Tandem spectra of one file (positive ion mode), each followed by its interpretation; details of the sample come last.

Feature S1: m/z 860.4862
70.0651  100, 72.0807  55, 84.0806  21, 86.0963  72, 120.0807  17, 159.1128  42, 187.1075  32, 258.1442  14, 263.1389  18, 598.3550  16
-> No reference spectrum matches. Formula: undetermined. By mass alone: 159.1128 C7H15N2O2+, 120.0807 C8H10N+, 86.0963 C5H12N+, 84.0806 C5H10N+, 72.0807 C4H10N+, 70.0651 C4H8N+. Commonly read as 120.0807 (phenylalanine immonium), 86.0963 (leucine or isoleucine immonium), 84.0806 (lysine or pipecolate immonium), though other structures fit. Eluted at 279 s.

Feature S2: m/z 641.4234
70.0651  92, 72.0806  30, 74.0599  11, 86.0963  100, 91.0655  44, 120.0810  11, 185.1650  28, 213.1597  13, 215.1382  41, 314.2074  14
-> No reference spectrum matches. Formula: undetermined. By mass alone: 120.0810 C8H10N+, 86.0963 C5H12N+, 74.0599 C3H8NO+, 72.0806 C4H10N+, 70.0651 C4H8N+. Commonly read as 86.0963 (leucine or isoleucine immonium), 70.0651 (proline immonium), though other structures fit. Eluted at 280 s.

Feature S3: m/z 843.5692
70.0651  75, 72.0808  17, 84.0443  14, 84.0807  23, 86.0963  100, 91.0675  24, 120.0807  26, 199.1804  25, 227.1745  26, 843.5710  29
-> Likely formula C44H74N8O8 ([M+H]+, ion C44H75N8O8+). Confidence 0.90. Eluted at 280 s.
Annotated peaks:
  70.0651 C4H8N+
  72.0808 C4H10N+
  84.0443 C4H6NO+
  84.0807 C5H10N+
  86.0963 C5H12N+
  120.0807 C8H10N+
  199.1804 C11H23N2O+
  227.1745 C12H23N2O2+
  843.5710 C44H75N8O8+ precursor

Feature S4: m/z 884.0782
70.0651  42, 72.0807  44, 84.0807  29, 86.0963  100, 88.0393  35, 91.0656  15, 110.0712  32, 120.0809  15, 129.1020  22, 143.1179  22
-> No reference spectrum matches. Formula: undetermined. By mass alone: 143.1179 C7H15N2O+, 129.1020 C6H13N2O+, 120.0809 C8H10N+, 110.0712 C5H8N3+, 88.0393 C3H6NO2+, 86.0963 C5H12N+, 84.0807 C5H10N+, 72.0807 C4H10N+, 70.0651 C4H8N+. Commonly read as 110.0712 (histidine immonium), 86.0963 (leucine or isoleucine immonium), 84.0807 (lysine or pipecolate immonium), though other structures fit. Eluted at 281 s.

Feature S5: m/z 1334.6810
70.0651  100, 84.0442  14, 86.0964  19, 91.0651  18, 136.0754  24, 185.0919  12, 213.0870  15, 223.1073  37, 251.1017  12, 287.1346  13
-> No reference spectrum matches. Formula: undetermined. By mass alone: 136.0754 C8H10NO+, 86.0964 C5H12N+, 84.0442 C4H6NO+, 70.0651 C4H8N+. Commonly read as 136.0754 (tyrosine immonium), 86.0964 (leucine or isoleucine immonium), 70.0651 (proline immonium), though other structures fit. Eluted at 282 s.

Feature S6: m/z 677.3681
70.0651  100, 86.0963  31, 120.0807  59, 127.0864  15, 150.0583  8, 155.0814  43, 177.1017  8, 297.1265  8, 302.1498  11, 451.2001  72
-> Best ion formula, uncertain: C33H53N6O7S+. Confidence 0.62. Eluted at 283 s.
Annotated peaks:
  70.0651 C4H8N+
  86.0963 C5H12N+
  120.0807 C8H10N+
  127.0864 C6H11N2O+
  150.0583 C5H12NO2S+
  155.0814 C7H11N2O2+
  177.1017 C10H13N2O+
  451.2001 C21H31N4O5S+

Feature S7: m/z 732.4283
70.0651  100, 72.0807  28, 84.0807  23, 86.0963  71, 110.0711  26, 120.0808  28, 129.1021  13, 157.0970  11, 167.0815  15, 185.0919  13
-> Best ion formula, uncertain: C36H58N7O9+. Another ion of the same compound would help confirm this. Confidence 0.77. Eluted at 283 s.
Annotated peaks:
  70.0651 C4H8N+
  72.0807 C4H10N+
  84.0807 C5H10N+
  86.0963 C5H12N+
  110.0711 C5H8N3+
  120.0808 C8H10N+
  129.1021 C6H13N2O+
  157.0970 C7H13N2O2+
  167.0815 C8H11N2O2+
  185.0919 C8H13N2O3+

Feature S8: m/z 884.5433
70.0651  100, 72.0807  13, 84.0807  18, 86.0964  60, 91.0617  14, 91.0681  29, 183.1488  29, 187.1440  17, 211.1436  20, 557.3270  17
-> Best ion formula, uncertain: C41H74N9O12+. Confidence 0.69. Eluted at 284 s.
Annotated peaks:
  70.0651 C4H8N+
  72.0807 C4H10N+
  84.0807 C5H10N+
  86.0964 C5H12N+
  183.1488 C10H19N2O+
  187.1440 C9H19N2O2+
  211.1436 C11H19N2O2+

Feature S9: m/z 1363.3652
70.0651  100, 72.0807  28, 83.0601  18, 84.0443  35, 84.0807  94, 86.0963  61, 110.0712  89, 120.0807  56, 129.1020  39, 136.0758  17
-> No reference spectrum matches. Formula: undetermined. By mass alone: 136.0758 C8H10NO+, 129.1020 C6H13N2O+, 120.0807 C8H10N+, 110.0712 C5H8N3+, 86.0963 C5H12N+, 84.0807 C5H10N+, 84.0443 C4H6NO+, 83.0601 C4H7N2+, 72.0807 C4H10N+, 70.0651 C4H8N+. Commonly read as 136.0758 (tyrosine immonium), 120.0807 (phenylalanine immonium), 110.0712 (histidine immonium), though other structures fit. Eluted at 284 s.

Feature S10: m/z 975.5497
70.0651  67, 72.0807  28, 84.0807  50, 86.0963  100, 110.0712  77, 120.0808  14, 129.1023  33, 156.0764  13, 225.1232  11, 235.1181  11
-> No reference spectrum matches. Formula: undetermined. By mass alone: 156.0764 C6H10N3O2+, 129.1023 C6H13N2O+, 120.0808 C8H10N+, 110.0712 C5H8N3+, 86.0963 C5H12N+, 84.0807 C5H10N+, 72.0807 C4H10N+, 70.0651 C4H8N+. Commonly read as 110.0712 (histidine immonium), 86.0963 (leucine or isoleucine immonium), 84.0807 (lysine or pipecolate immonium), though other structures fit. Eluted at 284 s.

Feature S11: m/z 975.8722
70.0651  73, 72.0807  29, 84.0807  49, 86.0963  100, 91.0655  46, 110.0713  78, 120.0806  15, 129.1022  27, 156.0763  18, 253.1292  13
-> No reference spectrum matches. Formula: undetermined. By mass alone: 156.0763 C6H10N3O2+, 129.1022 C6H13N2O+, 120.0806 C8H10N+, 110.0713 C5H8N3+, 86.0963 C5H12N+, 84.0807 C5H10N+, 72.0807 C4H10N+, 70.0651 C4H8N+. Commonly read as 110.0713 (histidine immonium), 86.0963 (leucine or isoleucine immonium), 84.0807 (lysine or pipecolate immonium), though other structures fit. Eluted at 284 s.

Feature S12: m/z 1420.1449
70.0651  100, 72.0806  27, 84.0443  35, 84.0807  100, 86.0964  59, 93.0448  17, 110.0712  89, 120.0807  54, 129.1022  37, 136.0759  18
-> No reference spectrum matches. Formula: undetermined. By mass alone: 136.0759 C8H10NO+, 129.1022 C6H13N2O+, 120.0807 C8H10N+, 110.0712 C5H8N3+, 93.0448 C5H5N2+, 86.0964 C5H12N+, 84.0807 C5H10N+, 84.0443 C4H6NO+, 72.0806 C4H10N+, 70.0651 C4H8N+. Commonly read as 136.0759 (tyrosine immonium), 120.0807 (phenylalanine immonium), 110.0712 (histidine immonium), though other structures fit. Eluted at 284 s.

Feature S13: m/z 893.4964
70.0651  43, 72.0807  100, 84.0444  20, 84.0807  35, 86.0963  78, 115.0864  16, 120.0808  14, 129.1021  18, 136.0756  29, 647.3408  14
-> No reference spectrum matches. Formula: undetermined. By mass alone: 136.0756 C8H10NO+, 129.1021 C6H13N2O+, 120.0808 C8H10N+, 115.0864 C5H11N2O+, 86.0963 C5H12N+, 84.0807 C5H10N+, 84.0444 C4H6NO+, 72.0807 C4H10N+, 70.0651 C4H8N+. Commonly read as 136.0756 (tyrosine immonium), 86.0963 (leucine or isoleucine immonium), 84.0807 (lysine or pipecolate immonium), though other structures fit. Eluted at 284 s.

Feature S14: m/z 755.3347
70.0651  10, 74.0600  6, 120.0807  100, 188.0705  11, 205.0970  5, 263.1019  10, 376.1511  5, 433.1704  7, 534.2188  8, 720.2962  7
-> Best ion formula, uncertain: C35H47N8O11+. Another ion of the same compound would help confirm this. Confidence 0.88. Eluted at 287 s.
Annotated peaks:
  70.0651 C4H8N+
  74.0600 C3H8NO+
  120.0807 C8H10N+
  188.0705 C11H10NO2+
  205.0970 C11H13N2O2+
  263.1019 C13H15N2O4+
  534.2188 C24H32N5O9+
  720.2962 C35H42N7O10+ (loss of H2O + NH3)

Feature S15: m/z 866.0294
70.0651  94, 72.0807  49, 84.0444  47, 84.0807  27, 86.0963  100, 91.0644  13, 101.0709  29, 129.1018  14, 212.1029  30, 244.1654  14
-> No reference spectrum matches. Formula: undetermined. By mass alone: 129.1018 C6H13N2O+, 101.0709 C4H9N2O+, 86.0963 C5H12N+, 84.0807 C5H10N+, 84.0444 C4H6NO+, 72.0807 C4H10N+, 70.0651 C4H8N+. Commonly read as 86.0963 (leucine or isoleucine immonium), 84.0807 (lysine or pipecolate immonium), 84.0444 (glutamate or glutamine fragment), though other structures fit. Eluted at 288 s.

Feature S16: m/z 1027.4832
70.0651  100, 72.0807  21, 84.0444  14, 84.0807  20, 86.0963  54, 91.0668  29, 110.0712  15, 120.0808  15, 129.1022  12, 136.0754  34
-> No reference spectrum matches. Formula: undetermined. By mass alone: 136.0754 C8H10NO+, 129.1022 C6H13N2O+, 120.0808 C8H10N+, 110.0712 C5H8N3+, 86.0963 C5H12N+, 84.0807 C5H10N+, 84.0444 C4H6NO+, 72.0807 C4H10N+, 70.0651 C4H8N+. Commonly read as 136.0754 (tyrosine immonium), 120.0808 (phenylalanine immonium), 110.0712 (histidine immonium), though other structures fit. Eluted at 288 s.

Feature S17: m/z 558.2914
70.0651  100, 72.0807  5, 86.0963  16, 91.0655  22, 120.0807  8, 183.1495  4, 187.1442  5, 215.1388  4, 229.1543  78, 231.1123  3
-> Likely formula C28H39N5O7 ([M+H]+, ion C28H40N5O7+). Confidence 0.72. Eluted at 289 s.
Candidates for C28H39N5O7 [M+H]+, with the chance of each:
  CCC(C)C(NC(=O)C1CCCN1C(=O)C(C)NC(=O)C(Cc1ccccc1)NC(=O)C1CCC(=O)N1)C(=O)O (in silico) 0.12
  CC(C)CC(NC(=O)C1CCCN1C(=O)C(C)NC(=O)C(Cc1ccccc1)NC(=O)C1CCC(=O)N1)C(=O)O (in silico) 0.05
  other 0.83
Annotated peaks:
  70.0651 C4H8N+
  72.0807 C4H10N+
  86.0963 C5H12N+
  120.0807 C8H10N+
  187.1442 C9H19N2O2+
  229.1543 C11H21N2O3+

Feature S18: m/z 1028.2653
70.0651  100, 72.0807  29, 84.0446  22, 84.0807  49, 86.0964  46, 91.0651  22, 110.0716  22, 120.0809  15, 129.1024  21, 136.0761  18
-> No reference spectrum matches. Formula: undetermined. By mass alone: 136.0761 C8H10NO+, 129.1024 C6H13N2O+, 120.0809 C8H10N+, 86.0964 C5H12N+, 84.0807 C5H10N+, 84.0446 C4H6NO+, 72.0807 C4H10N+, 70.0651 C4H8N+. Commonly read as 136.0761 (tyrosine immonium), 86.0964 (leucine or isoleucine immonium), 84.0807 (lysine or pipecolate immonium), though other structures fit. Eluted at 289 s.

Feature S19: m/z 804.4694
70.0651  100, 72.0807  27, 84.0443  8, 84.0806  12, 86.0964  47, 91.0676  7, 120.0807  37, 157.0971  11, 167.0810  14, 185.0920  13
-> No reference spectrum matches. Formula: undetermined. By mass alone: 157.0971 C7H13N2O2+, 120.0807 C8H10N+, 86.0964 C5H12N+, 84.0806 C5H10N+, 84.0443 C4H6NO+, 72.0807 C4H10N+, 70.0651 C4H8N+. Commonly read as 120.0807 (phenylalanine immonium), 86.0964 (leucine or isoleucine immonium), 70.0651 (proline immonium), though other structures fit. Eluted at 290 s.

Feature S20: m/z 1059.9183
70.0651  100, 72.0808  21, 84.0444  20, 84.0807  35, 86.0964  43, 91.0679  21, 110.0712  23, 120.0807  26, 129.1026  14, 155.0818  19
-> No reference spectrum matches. Formula: undetermined. By mass alone: 155.0818 C7H11N2O2+, 129.1026 C6H13N2O+, 120.0807 C8H10N+, 110.0712 C5H8N3+, 86.0964 C5H12N+, 84.0807 C5H10N+, 84.0444 C4H6NO+, 72.0808 C4H10N+, 70.0651 C4H8N+. Commonly read as 120.0807 (phenylalanine immonium), 110.0712 (histidine immonium), 86.0964 (leucine or isoleucine immonium), though other structures fit. Eluted at 291 s.

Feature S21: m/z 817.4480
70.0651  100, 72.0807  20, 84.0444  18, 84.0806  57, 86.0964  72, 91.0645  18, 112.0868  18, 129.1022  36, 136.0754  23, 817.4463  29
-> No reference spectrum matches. Formula: undetermined. By mass alone: 136.0754 C8H10NO+, 129.1022 C6H13N2O+, 112.0868 C5H10N3+, 86.0964 C5H12N+, 84.0806 C5H10N+, 84.0444 C4H6NO+, 72.0807 C4H10N+, 70.0651 C4H8N+. Commonly read as 136.0754 (tyrosine immonium), 86.0964 (leucine or isoleucine immonium), 84.0806 (lysine or pipecolate immonium), though other structures fit. Eluted at 292 s.

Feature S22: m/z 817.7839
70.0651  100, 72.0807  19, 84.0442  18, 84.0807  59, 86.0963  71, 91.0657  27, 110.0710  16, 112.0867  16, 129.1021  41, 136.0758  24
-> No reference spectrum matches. Formula: undetermined. By mass alone: 136.0758 C8H10NO+, 129.1021 C6H13N2O+, 112.0867 C5H10N3+, 110.0710 C5H8N3+, 86.0963 C5H12N+, 84.0807 C5H10N+, 84.0442 C4H6NO+, 72.0807 C4H10N+, 70.0651 C4H8N+. Commonly read as 136.0758 (tyrosine immonium), 110.0710 (histidine immonium), 86.0963 (leucine or isoleucine immonium), though other structures fit. Eluted at 293 s.

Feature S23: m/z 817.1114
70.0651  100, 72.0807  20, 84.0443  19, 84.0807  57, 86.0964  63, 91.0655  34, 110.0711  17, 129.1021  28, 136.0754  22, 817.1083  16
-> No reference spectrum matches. Formula: undetermined. By mass alone: 136.0754 C8H10NO+, 129.1021 C6H13N2O+, 110.0711 C5H8N3+, 86.0964 C5H12N+, 84.0807 C5H10N+, 84.0443 C4H6NO+, 72.0807 C4H10N+, 70.0651 C4H8N+. Commonly read as 136.0754 (tyrosine immonium), 110.0711 (histidine immonium), 86.0964 (leucine or isoleucine immonium), though other structures fit. Eluted at 293 s.

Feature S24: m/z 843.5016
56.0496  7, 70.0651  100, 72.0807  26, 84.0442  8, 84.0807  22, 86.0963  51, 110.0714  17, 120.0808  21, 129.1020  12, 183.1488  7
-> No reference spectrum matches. Formula: undetermined. By mass alone: 129.1020 C6H13N2O+, 120.0808 C8H10N+, 110.0714 C5H8N3+, 86.0963 C5H12N+, 84.0807 C5H10N+, 84.0442 C4H6NO+, 72.0807 C4H10N+, 70.0651 C4H8N+, 56.0496 C3H6N+. Commonly read as 120.0808 (phenylalanine immonium), 110.0714 (histidine immonium), 86.0963 (leucine or isoleucine immonium), though other structures fit. Eluted at 294 s.

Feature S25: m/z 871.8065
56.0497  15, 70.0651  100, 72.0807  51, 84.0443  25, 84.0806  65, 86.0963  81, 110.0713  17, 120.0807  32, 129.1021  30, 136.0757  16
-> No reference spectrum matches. Formula: undetermined. By mass alone: 136.0757 C8H10NO+, 129.1021 C6H13N2O+, 120.0807 C8H10N+, 110.0713 C5H8N3+, 86.0963 C5H12N+, 84.0806 C5H10N+, 84.0443 C4H6NO+, 72.0807 C4H10N+, 70.0651 C4H8N+, 56.0497 C3H6N+. Commonly read as 136.0757 (tyrosine immonium), 120.0807 (phenylalanine immonium), 110.0713 (histidine immonium), though other structures fit. Eluted at 295 s.

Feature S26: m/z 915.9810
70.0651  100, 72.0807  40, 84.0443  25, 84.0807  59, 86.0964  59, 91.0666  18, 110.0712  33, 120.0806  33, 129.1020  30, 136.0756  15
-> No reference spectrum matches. Formula: undetermined. By mass alone: 136.0756 C8H10NO+, 129.1020 C6H13N2O+, 120.0806 C8H10N+, 110.0712 C5H8N3+, 86.0964 C5H12N+, 84.0807 C5H10N+, 84.0443 C4H6NO+, 72.0807 C4H10N+, 70.0651 C4H8N+. Commonly read as 136.0756 (tyrosine immonium), 120.0806 (phenylalanine immonium), 110.0712 (histidine immonium), though other structures fit. Eluted at 295 s.

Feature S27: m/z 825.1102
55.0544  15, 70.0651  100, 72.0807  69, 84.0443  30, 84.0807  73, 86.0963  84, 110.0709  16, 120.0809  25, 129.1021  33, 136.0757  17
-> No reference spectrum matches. Formula: undetermined. By mass alone: 136.0757 C8H10NO+, 129.1021 C6H13N2O+, 120.0809 C8H10N+, 110.0709 C5H8N3+, 86.0963 C5H12N+, 84.0807 C5H10N+, 84.0443 C4H6NO+, 72.0807 C4H10N+, 70.0651 C4H8N+, 55.0544 C4H7+. Commonly read as 136.0757 (tyrosine immonium), 120.0809 (phenylalanine immonium), 110.0709 (histidine immonium), though other structures fit. Eluted at 295 s.

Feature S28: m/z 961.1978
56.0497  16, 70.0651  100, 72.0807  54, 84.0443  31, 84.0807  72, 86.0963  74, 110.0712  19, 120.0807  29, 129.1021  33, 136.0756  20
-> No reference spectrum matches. Formula: undetermined. By mass alone: 136.0756 C8H10NO+, 129.1021 C6H13N2O+, 120.0807 C8H10N+, 110.0712 C5H8N3+, 86.0963 C5H12N+, 84.0807 C5H10N+, 84.0443 C4H6NO+, 72.0807 C4H10N+, 70.0651 C4H8N+, 56.0497 C3H6N+. Commonly read as 136.0756 (tyrosine immonium), 120.0807 (phenylalanine immonium), 110.0712 (histidine immonium), though other structures fit. Eluted at 296 s.

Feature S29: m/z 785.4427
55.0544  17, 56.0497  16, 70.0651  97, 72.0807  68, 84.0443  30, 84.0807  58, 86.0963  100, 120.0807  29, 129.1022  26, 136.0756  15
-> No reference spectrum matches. Formula: undetermined. By mass alone: 136.0756 C8H10NO+, 129.1022 C6H13N2O+, 120.0807 C8H10N+, 86.0963 C5H12N+, 84.0807 C5H10N+, 84.0443 C4H6NO+, 72.0807 C4H10N+, 70.0651 C4H8N+, 56.0497 C3H6N+, 55.0544 C4H7+. Commonly read as 136.0756 (tyrosine immonium), 120.0807 (phenylalanine immonium), 86.0963 (leucine or isoleucine immonium), though other structures fit. Eluted at 296 s.

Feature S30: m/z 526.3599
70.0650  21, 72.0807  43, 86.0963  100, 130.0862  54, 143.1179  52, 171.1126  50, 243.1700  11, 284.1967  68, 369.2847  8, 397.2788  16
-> Likely formula C26H47N5O6 ([M+H]+, ion C26H48N5O6+). Confidence 0.71. Eluted at 296 s.
Annotated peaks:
  70.0650 C4H8N+
  72.0807 C4H10N+
  86.0963 C5H12N+
  130.0862 C6H12NO2+
  143.1179 C7H15N2O+
  171.1126 C8H15N2O2+
  243.1700 C12H23N2O3+
  284.1967 C14H26N3O3+
  369.2847 C19H37N4O3+

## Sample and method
Sample origin: Mus musculus
Mass spectrometer: Q Exactive
Sample metadata: extract: 70% methanol; genotype: Baat knockout; material: jejunum
Data set: BAAT knockout mouse metabolome
Keywords: Mouse, bile acid, BAAT
